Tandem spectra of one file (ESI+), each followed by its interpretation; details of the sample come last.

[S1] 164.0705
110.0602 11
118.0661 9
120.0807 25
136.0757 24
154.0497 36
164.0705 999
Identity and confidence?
Ion C9H10NO2+, likely [M+H]+ of C9H9NO2; structure open. Confidence 0.91. Retention 324 s. Energy setting: 50.
Peaks:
  110.0602: C6H8NO+ loss of C3H2O
  120.0807: C8H10N+ loss of CO2
  136.0757: C8H10NO+ loss of CO
  164.0705: precursor
Ranked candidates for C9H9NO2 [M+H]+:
  4-(aziridin-1-yl)benzoic acid, O=C(O)c1ccc(N2CC2)cc1 (10%)
  4,5-dihydro-1H-3,1-benzoxazepin-2-one, O=C1Nc2ccccc2CCO1 (4%)
  [(E)-2-(2-methyl-4-pyridinyl)ethenyl] formate, Cc1cc(C=COC=O)ccn1 (3%)
  other (83%)

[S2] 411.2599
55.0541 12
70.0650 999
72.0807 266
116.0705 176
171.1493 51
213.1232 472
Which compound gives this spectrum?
Tentatively CC(C)C(N)C(=O)NC(C(=O)N1CCCC1C(=O)N1CCCC1C(=O)O)C(C)C or a related isomer (C20H34N4O5, [M+H]+). Class: Polypeptides. Confidence 0.56. Retention 324 s. Energy setting: 50.
Peaks:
  70.0650: C4H8N+
  72.0807: C4H10N+
  116.0705: C5H10NO2+
  171.1493: C9H19N2O+
  213.1232: C10H17N2O3+
Ranked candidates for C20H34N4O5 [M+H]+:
  CC(C)C(N)C(=O)NC(C(=O)N1CCCC1C(=O)N1CCCC1C(=O)O)C(C)C (56%)
  other (44%)

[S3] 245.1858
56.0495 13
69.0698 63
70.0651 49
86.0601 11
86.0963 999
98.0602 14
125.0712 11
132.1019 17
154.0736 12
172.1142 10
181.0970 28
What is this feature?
Tentatively H-Leu-Ile-OH, CCC(C)C(NC(=O)C(N)CC(C)C)C(=O)O or a related isomer (C12H24N2O3, [M+H]+). Class: Carboxylic acids and derivatives. Confidence 0.58. Retention 325 s. Energy setting: 50.
Peaks:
  69.0698: C5H9+
  70.0651: C4H8N+
  86.0963: C5H12N+

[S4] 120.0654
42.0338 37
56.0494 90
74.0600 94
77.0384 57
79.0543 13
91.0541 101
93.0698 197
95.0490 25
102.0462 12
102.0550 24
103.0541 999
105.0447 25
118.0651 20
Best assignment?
Composition C4H10NO3+; not identified further. The spectrum may be mixed. Retention 325 s. Energy setting: 50.

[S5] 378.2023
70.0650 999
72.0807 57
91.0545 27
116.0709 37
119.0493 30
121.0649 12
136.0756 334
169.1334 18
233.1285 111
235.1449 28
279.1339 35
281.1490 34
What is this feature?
Tentatively Pro-Tyr-Val, CC(C)C(NC(=O)C(Cc1ccc(O)cc1)NC(=O)C1CCCN1)C(=O)O or a related isomer (C19H27N3O5, [M+H]+). Confidence 0.52. Retention 325 s. Energy setting: 50.
Peaks:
  70.0650: C4H8N+
  72.0807: C4H10N+
  136.0756: C8H10NO+
  233.1285: C13H17N2O2+
Ranked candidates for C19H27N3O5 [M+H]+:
  Pro-Tyr-Val, CC(C)C(NC(=O)C(Cc1ccc(O)cc1)NC(=O)C1CCCN1)C(=O)O (20%)
  Val-Tyr-Pro, CC(C)C(N)C(=O)NC(Cc1ccc(O)cc1)C(=O)N1CCCC1C(=O)O (7%)
  Tyr-Val-Pro, CC(C)C(NC(=O)C(N)Cc1ccc(O)cc1)C(=O)N1CCCC1C(=O)O (6%)
  other (67%)

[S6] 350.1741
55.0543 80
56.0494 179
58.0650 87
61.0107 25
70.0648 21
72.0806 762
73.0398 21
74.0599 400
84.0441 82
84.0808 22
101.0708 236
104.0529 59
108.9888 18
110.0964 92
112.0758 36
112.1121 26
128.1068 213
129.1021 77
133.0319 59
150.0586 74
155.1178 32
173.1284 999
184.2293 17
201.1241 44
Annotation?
Tentatively Thr-Val-Met, CSCCC(NC(=O)C(NC(=O)C(N)C(C)O)C(C)C)C(=O)O or a related isomer (C14H27N3O5S, [M+H]+). Class: Carboxylic acids and derivatives. Confidence 0.68. Retention 325 s. Energy setting: 50.
Peaks:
  55.0543: C4H7+
  56.0494: C3H6N+
  58.0650: C3H8N+
  72.0806: C4H10N+
  74.0599: C3H8NO+
  84.0441: C4H6NO+
  101.0708: C4H9N2O+
  104.0529: C4H10NS+
  110.0964: C7H12N+
  128.1068: C7H14NO+
  129.1021: C6H13N2O+
  133.0319: C5H9O2S+
  150.0586: C5H12NO2S+
  173.1284: C8H17N2O2+
  201.1241: C9H17N2O3+
Ranked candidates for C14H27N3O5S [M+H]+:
  Thr-Val-Met, CSCCC(NC(=O)C(NC(=O)C(N)C(C)O)C(C)C)C(=O)O (68%)
  Val-Thr-Met, CSCCC(NC(=O)C(NC(=O)C(N)C(C)C)C(C)O)C(=O)O (5%)
  other (27%)

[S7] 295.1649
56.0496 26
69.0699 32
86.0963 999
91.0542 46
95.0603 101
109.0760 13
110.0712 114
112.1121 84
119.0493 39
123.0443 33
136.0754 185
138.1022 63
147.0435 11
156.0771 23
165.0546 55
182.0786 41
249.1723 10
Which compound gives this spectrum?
Likely H-Leu-Tyr-OH, CC(C)CC(N)C(=O)NC(Cc1ccc(O)cc1)C(=O)O or a close isomer (C15H22N2O4, [M+H]+). Class: Carboxylic acids and derivatives. A better scan would help confirm this. Confidence 0.84. Retention 326 s. Energy setting: 50.
Peaks:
  86.0963: C5H12N+
  91.0542: C7H7+
  95.0603: C5H7N2+
  112.1121: C7H14N+
  136.0754: C8H10NO+
  165.0546: C9H9O3+
Ranked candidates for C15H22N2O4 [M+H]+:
  H-Leu-Tyr-OH, CC(C)CC(N)C(=O)NC(Cc1ccc(O)cc1)C(=O)O (27%)
  Ile-Tyr, CCC(C)C(N)C(=O)NC(Cc1ccc(O)cc1)C(=O)O (13%)
  other (60%)

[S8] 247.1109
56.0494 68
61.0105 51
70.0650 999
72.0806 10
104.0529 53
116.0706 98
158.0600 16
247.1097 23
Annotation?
Likely Methionylproline, CSCCC(N)C(=O)N1CCCC1C(=O)O or a close isomer (C10H18N2O3S, [M+H]+). Class: Carboxylic acids and derivatives. Confidence 0.73. Retention 326 s. Energy setting: 50.
Peaks:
  56.0494: C3H6N+
  61.0105: C2H5S+
  70.0650: C4H8N+
  104.0529: C4H10NS+
  116.0706: C5H10NO2+
  247.1097: precursor
Ranked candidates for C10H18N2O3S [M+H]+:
  Methionylproline, CSCCC(N)C(=O)N1CCCC1C(=O)O (73%)
  Prolyl-Methionine, CSCCC(NC(=O)C1CCCN1)C(=O)O (4%)
  other (23%)

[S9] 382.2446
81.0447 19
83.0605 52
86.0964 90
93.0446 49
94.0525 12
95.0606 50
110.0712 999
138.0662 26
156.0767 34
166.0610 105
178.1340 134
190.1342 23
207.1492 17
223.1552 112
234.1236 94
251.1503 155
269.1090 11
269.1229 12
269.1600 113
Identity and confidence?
Tentatively CCC(C)C(N)C(=O)NC(Cc1cnc[nH]1)C(=O)NC(CC(C)C)C(=O)O or a related isomer (C18H31N5O4, [M+H]+). Class: Polypeptides. Confidence 0.53. Retention 326 s. Energy setting: 50.
Peaks:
  83.0605: C4H7N2+
  86.0964: C5H12N+
  93.0446: C5H5N2+
  95.0606: C5H7N2+
  110.0712: C5H8N3+
  166.0610: C7H8N3O2+
  178.1340: C10H16N3+
  223.1552: C11H19N4O+
  234.1236: C12H16N3O2+
  251.1503: C12H19N4O2+
  269.1600: C12H21N4O3+
Ranked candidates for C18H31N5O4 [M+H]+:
  CC(C)CC(N)C(=O)NC(Cc1cnc[nH]1)C(=O)NC(CC(C)C)C(=O)O (15%)
  CCC(C)C(NC(=O)C(Cc1cnc[nH]1)NC(=O)C(N)CC(C)C)C(=O)O (9%)
  CCC(C)C(N)C(=O)NC(Cc1cnc[nH]1)C(=O)NC(CC(C)C)C(=O)O (5%)
  CCC(C)C(N)C(=O)NC(Cc1cnc[nH]1)C(=O)NC(C(=O)O)C(C)CC (4%)
  other (67%)

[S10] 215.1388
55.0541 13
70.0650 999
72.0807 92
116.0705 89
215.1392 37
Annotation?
Likely H-Pro-Val-OH, CC(C)C(NC(=O)C1CCCN1)C(=O)O or a close isomer (C10H18N2O3, [M+H]+). Class: Carboxylic acids and derivatives. Confidence 0.77. Retention 327 s. Energy setting: 50.
Peaks:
  70.0650: C4H8N+
  72.0807: C4H10N+
  116.0705: C5H10NO2+ loss of C5H9NO
  215.1392: precursor
Ranked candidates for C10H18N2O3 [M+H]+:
  H-Pro-Val-OH, CC(C)C(NC(=O)C1CCCN1)C(=O)O (77%)
  other (23%)

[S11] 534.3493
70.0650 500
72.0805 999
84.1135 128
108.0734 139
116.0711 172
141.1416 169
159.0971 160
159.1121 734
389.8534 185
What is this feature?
Fragments with one fitting formula: 72.0805 C4H10N+, 70.0650 C4H8N+. Formula: undetermined. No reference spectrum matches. Retention 327 s. Energy setting: 50.

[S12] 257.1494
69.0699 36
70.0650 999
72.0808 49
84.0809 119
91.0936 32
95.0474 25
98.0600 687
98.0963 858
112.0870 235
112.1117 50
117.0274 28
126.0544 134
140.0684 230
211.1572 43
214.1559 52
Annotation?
Ion C12H21N2O4+, likely [M+H]+ of C12H20N2O4; structure open. Class: Carboxylic acids and derivatives. Confidence 0.77. The spectrum may be mixed. Retention 329 s. Energy setting: 50.
Peaks:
  70.0650: C4H8N+
  72.0808: C4H10N+
  84.0809: C5H10N+
  98.0600: C5H8NO+
  98.0963: C6H12N+
  112.1117: C7H14N+
  126.0544: C6H8NO2+
Ranked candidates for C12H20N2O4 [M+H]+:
  CCC(C)C(NC(=O)C1CCCN1C=O)C(=O)O (in silico) (8%)
  CC(C)CC(NC(=O)C1CCCN1C=O)C(=O)O (in silico) (7%)
  other (85%)

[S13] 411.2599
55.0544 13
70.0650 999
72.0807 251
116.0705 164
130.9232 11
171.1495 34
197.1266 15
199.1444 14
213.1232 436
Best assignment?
Tentatively CC(C)C(N)C(=O)NC(C(=O)N1CCCC1C(=O)N1CCCC1C(=O)O)C(C)C or a related isomer (C20H34N4O5, [M+H]+). Class: Polypeptides. Confidence 0.56. Retention 329 s. Energy setting: 50.
Peaks:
  70.0650: C4H8N+
  72.0807: C4H10N+
  116.0705: C5H10NO2+
  213.1232: C10H17N2O3+
Ranked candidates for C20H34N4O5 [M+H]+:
  CC(C)C(N)C(=O)NC(C(=O)N1CCCC1C(=O)N1CCCC1C(=O)O)C(C)C (56%)
  other (44%)

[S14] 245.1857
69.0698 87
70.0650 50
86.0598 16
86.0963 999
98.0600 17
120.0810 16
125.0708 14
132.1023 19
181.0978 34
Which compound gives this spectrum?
Tentatively H-Leu-Ile-OH, CCC(C)C(NC(=O)C(N)CC(C)C)C(=O)O or a related isomer (C12H24N2O3, [M+H]+). Class: Carboxylic acids and derivatives. Confidence 0.58. Retention 329 s. Energy setting: 50.
Peaks:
  69.0698: C5H9+
  70.0650: C4H8N+
  86.0963: C5H12N+

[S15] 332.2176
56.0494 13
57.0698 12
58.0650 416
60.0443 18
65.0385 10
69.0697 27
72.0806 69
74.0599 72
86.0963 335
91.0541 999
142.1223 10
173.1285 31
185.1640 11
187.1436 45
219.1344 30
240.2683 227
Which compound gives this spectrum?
Ion C15H30N3O5+, likely [M+H]+ of C15H29N3O5; structure open. A better scan would help confirm this. Confidence 0.92. Retention 329 s. Energy setting: 50.
Peaks:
  58.0650: C3H8N+
  72.0806: C4H10N+
  74.0599: C3H8NO+
  86.0963: C5H12N+
  91.0541: C7H7+
  187.1436: C9H19N2O2+
Ranked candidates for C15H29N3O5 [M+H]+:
  Ile-Thr-Val, CCC(C)C(N)C(=O)NC(C(=O)NC(C(=O)O)C(C)C)C(C)O (45%)
  Leu-Thr-Val, CC(C)CC(N)C(=O)NC(C(=O)NC(C(=O)O)C(C)C)C(C)O (7%)
  other (48%)

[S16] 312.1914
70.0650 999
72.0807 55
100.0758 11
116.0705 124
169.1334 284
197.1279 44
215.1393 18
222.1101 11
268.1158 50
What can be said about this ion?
Tentatively Pro-Val-Pro, CC(C)C(NC(=O)C1CCCN1)C(=O)N1CCCC1C(=O)O or a related isomer (C15H25N3O4, [M+H]+). Class: Carboxylic acids and derivatives. Confidence 0.64. Retention 330 s. Energy setting: 50.
Peaks:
  70.0650: C4H8N+
  72.0807: C4H10N+
  116.0705: C5H10NO2+
  169.1334: C9H17N2O+
  197.1279: C10H17N2O2+
Ranked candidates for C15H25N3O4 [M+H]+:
  Pro-Val-Pro, CC(C)C(NC(=O)C1CCCN1)C(=O)N1CCCC1C(=O)O (64%)
  Val-pro-pro, CC(C)C(N)C(=O)N1CCCC1C(=O)N1CCCC1C(=O)O (6%)
  other (30%)

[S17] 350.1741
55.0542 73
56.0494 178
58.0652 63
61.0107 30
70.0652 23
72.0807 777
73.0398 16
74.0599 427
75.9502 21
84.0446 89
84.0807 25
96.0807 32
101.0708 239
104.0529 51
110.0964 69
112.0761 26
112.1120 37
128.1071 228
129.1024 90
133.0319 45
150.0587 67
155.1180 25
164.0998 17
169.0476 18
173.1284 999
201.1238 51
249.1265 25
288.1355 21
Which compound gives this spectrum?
Tentatively Thr-Val-Met, CSCCC(NC(=O)C(NC(=O)C(N)C(C)O)C(C)C)C(=O)O or a related isomer (C14H27N3O5S, [M+H]+). Class: Carboxylic acids and derivatives. Confidence 0.68. Retention 330 s. Energy setting: 50.
Peaks:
  55.0542: C4H7+
  56.0494: C3H6N+
  58.0652: C3H8N+
  72.0807: C4H10N+
  74.0599: C3H8NO+
  84.0446: C4H6NO+
  101.0708: C4H9N2O+
  104.0529: C4H10NS+
  110.0964: C7H12N+
  128.1071: C7H14NO+
  129.1024: C6H13N2O+
  133.0319: C5H9O2S+
  150.0587: C5H12NO2S+
  173.1284: C8H17N2O2+
  201.1238: C9H17N2O3+
Ranked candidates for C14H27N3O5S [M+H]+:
  Thr-Val-Met, CSCCC(NC(=O)C(NC(=O)C(N)C(C)O)C(C)C)C(=O)O (68%)
  Val-Thr-Met, CSCCC(NC(=O)C(NC(=O)C(N)C(C)C)C(C)O)C(=O)O (5%)
  other (27%)

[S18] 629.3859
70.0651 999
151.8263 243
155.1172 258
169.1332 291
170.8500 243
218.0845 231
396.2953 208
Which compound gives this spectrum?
Fragments with one fitting formula: 169.1332 C9H17N2O+, 70.0651 C4H8N+. Formula: undetermined. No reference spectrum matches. Retention 330 s. Energy setting: 50.

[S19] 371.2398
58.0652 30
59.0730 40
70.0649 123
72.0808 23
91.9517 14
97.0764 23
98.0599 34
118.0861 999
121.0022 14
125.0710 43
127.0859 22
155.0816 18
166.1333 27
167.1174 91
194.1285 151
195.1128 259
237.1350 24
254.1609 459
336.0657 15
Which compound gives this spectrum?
Formula candidates: C16H31N6O4+, score 0.55. Top candidate: [M+H]+ of C16H30N6O4. Under C16H31N6O4+: fragment formulas: 254.1609 C11H20N5O2+, 195.1128 C10H15N2O2+, 194.1285 C10H16N3O+, 167.1174 C9H15N2O+, 125.0710 C6H9N2O+, 118.0861 C5H12NO2+, 70.0649 C4H8N+. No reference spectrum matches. Retention 330 s. Energy setting: 50.

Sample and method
Instrument: Thermo Orbitrap Exploris 240
Run type: pooled QC
Sample metadata: material: Bacterial cells
Study: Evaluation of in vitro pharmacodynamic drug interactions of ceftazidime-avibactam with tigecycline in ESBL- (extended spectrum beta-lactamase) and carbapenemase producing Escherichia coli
